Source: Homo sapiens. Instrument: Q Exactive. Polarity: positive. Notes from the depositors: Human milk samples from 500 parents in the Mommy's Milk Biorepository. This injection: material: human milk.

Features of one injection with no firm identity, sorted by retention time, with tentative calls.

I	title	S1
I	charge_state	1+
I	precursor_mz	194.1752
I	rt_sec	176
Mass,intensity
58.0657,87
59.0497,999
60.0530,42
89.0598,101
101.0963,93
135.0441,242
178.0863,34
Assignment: Best ion formula, uncertain: C9H24NO3+.
Peak assignments: 58.0657 C3H8N+ (C6H16O3 lost); 59.0497 C3H7O+ (C6H17NO2 lost); 89.0598 C4H9O2+ (C5H15NO lost); 101.0963 C6H13O+ (C3H11NO2 lost)

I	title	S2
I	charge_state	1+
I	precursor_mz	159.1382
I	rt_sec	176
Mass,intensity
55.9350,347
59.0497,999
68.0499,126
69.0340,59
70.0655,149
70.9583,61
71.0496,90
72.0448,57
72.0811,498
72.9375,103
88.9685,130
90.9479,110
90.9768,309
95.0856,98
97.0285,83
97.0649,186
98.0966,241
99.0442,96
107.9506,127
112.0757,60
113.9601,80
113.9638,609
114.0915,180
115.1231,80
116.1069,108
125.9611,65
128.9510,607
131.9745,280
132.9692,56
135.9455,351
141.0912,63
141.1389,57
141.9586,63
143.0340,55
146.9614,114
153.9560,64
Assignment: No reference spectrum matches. Formula: undetermined. By mass alone: 116.1069 C6H14NO+, 115.1231 C6H15N2+, 114.0915 C6H12NO+, 98.0966 C6H12N+, 71.0496 C4H7O+.

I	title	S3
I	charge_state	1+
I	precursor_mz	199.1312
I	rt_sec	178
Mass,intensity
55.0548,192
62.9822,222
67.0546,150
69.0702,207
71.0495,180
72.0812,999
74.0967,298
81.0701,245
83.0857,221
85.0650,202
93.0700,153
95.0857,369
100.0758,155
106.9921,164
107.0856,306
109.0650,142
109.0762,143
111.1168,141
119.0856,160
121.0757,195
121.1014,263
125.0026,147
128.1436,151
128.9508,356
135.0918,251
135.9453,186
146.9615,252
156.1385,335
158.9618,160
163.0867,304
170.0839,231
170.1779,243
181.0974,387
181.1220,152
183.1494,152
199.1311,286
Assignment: Best ion formula, uncertain: C9H20NaO3+. This ion alone may not settle the call.

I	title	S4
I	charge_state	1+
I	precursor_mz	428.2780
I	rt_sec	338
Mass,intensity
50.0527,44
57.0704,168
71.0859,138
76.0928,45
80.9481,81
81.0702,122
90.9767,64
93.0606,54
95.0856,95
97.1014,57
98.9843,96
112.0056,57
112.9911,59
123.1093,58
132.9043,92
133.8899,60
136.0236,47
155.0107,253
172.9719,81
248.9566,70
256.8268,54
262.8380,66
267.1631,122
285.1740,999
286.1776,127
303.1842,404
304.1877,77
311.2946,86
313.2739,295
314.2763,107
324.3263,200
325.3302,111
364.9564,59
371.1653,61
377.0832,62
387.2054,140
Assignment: Best ion formula, uncertain: C19H43NO7P+. A better scan would help confirm this. Much of the strong signal is not assigned to this ion.

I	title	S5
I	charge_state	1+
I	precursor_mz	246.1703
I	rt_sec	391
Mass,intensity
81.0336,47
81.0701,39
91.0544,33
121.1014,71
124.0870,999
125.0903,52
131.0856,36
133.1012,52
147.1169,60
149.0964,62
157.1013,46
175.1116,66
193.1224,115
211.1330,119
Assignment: The ion is C12H24NO4+.
